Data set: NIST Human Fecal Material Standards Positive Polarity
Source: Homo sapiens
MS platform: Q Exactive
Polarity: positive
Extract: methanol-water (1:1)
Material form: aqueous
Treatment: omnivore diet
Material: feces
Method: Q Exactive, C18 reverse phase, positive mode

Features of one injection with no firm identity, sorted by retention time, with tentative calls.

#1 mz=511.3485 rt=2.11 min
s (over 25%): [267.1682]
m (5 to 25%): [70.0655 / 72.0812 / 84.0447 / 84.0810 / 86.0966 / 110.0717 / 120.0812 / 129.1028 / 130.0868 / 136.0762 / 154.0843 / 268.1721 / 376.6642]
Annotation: Best ion formula, uncertain: C24H48N4NaO6+. This ion alone may not settle the call. Confidence 0.69.
Fragment ions: 267.1682 C12H24N2NaO3+; 154.0843 C6H13NNaO2+; 136.0762 C8H10NO+; 130.0868 C6H12NO2+; 129.1028 C6H13N2O+; 120.0812 C8H10N+; 110.0717 C5H8N3+; 86.0966 C5H12N+; 84.0810 C5H10N+; 84.0447 C4H6NO+; 72.0812 C4H10N+; 70.0655 C4H8N+

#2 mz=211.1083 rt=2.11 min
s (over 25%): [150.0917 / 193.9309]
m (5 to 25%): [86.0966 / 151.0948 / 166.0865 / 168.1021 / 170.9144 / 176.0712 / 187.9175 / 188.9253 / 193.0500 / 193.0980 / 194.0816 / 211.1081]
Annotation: Best ion formula, uncertain: C10H15N2O3+. Confidence 0.83.
Fragment ions: 211.1081 C10H15N2O3+ (precursor); 194.0816 C10H12NO3+ loss of NH3; 193.0980 C10H13N2O2+ loss of H2O; 176.0712 C10H10NO2+ loss of H2O + NH3; 168.1021 C9H14NO2+ loss of HNCO; 166.0865 C9H12NO2+ loss of CH3NO; 150.0917 C9H12NO+ loss of CH3NO2; 86.0966 C5H12N+

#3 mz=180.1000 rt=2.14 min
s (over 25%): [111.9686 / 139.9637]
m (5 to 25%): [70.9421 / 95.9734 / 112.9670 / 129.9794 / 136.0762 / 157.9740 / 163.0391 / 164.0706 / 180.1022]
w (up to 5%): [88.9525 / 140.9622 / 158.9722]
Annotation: The ion is C8H15NNaO2+. This ion alone may not settle the call. Some main peaks are unassigned, so the spectrum may be mixed.

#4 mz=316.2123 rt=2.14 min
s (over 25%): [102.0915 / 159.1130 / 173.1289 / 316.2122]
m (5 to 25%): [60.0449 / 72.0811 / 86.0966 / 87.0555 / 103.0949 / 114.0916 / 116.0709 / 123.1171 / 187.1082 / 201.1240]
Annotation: Best ion formula, uncertain: C16H30NO5+. This spectrum alone may not be enough to confirm it. Confidence 0.81.
Possible structures for C16H29NO5 [M+H]+ (probability): COC(=O)CCC(=O)OCCN1C(C)(C)CC(O)CC1(C)C: 0.45; C=C(CC(=O)OC)OOCCN1C(C)(C)CC(O)CC1(C)C: 0.07; not listed: 0.48
Fragment ions: 316.2122 C16H30NO5+ (precursor); 123.1171 C9H15+; 116.0709 C5H10NO2+; 114.0916 C6H12NO+; 102.0915 C5H12NO+; 86.0966 C5H12N+; 72.0811 C4H10N+; 60.0449 C2H6NO+

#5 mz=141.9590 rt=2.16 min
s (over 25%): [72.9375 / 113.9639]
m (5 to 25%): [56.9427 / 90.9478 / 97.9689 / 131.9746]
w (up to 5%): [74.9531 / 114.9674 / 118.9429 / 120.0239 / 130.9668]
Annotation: Reads as inorganic or metal-containing ion. Confidence 0.80.

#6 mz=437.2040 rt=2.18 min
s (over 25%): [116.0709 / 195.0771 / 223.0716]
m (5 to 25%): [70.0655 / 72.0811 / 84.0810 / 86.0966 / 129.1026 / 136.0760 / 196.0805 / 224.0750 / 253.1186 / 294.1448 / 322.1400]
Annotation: Best ion formula, uncertain: C20H29N4O7+. This spectrum alone may not be enough to confirm it. Confidence 0.67.
Possible structures for C20H28N4O7 [M+H]+ (probability): CC(NC(=O)C(N)Cc1ccc(O)cc1)C(=O)N1CCCC1C(=O)NC(CO)C(=O)O (in silico): 0.06; CC(N)C(=O)NC(Cc1ccc(O)cc1)C(=O)N1CCCC1C(=O)NC(CO)C(=O)O (in silico): 0.04; not listed: 0.90
Fragment ions: 322.1400 C15H20N3O5+; 294.1448 C14H20N3O4+; 253.1186 C12H17N2O4+; 223.0716 C10H11N2O4+; 195.0771 C9H11N2O3+; 136.0760 C8H10NO+; 129.1026 C6H13N2O+; 116.0709 C5H10NO2+; 86.0966 C5H12N+; 84.0810 C5H10N+; 72.0811 C4H10N+; 70.0655 C4H8N+

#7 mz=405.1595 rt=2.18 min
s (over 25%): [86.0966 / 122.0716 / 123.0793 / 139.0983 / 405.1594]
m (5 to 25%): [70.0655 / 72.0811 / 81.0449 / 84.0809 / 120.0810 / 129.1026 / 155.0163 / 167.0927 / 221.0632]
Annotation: Candidate ion formulas, none certain: C19H25N4O4S+ (score 0.69, explains 94%). The first would be C19H24N4O4S as [M+H]+. If C19H25N4O4S+: assigned ions: 221.0632 C12H13O2S+, 167.0927 C7H11N4O+, 155.0163 C7H7O2S+, 139.0983 C6H11N4+, 129.1026 C6H13N2O+, 122.0716 C6H8N3+, 120.0810 C8H10N+, 86.0966 C5H12N+, 84.0809 C5H10N+, 81.0449 C4H5N2+, 72.0811 C4H10N+, 70.0655 C4H8N+.

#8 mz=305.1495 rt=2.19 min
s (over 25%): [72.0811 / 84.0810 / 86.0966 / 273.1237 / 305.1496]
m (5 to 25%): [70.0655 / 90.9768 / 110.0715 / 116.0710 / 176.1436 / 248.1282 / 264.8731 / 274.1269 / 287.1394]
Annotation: Best ion formula, uncertain: C16H21N2O4+. Confidence 0.55.
Possible structures for C16H20N2O4 [M+H]+ (probability): Tomaymycin, CC=C1CC2C(OC)Nc3cc(O)c(OC)cc3C(=O)N2C1: 0.14; not listed: 0.86
Fragment ions: 305.1496 C16H21N2O4+ (precursor); 287.1394 C16H19N2O3+ loss of H2O; 273.1237 C15H17N2O3+ loss of CH4O; 248.1282 C14H18NO3+ loss of C2H3NO; 176.1436 C12H18N+; 116.0710 C5H10NO2+; 86.0966 C5H12N+; 84.0810 C5H10N+; 72.0811 C4H10N+; 70.0655 C4H8N+
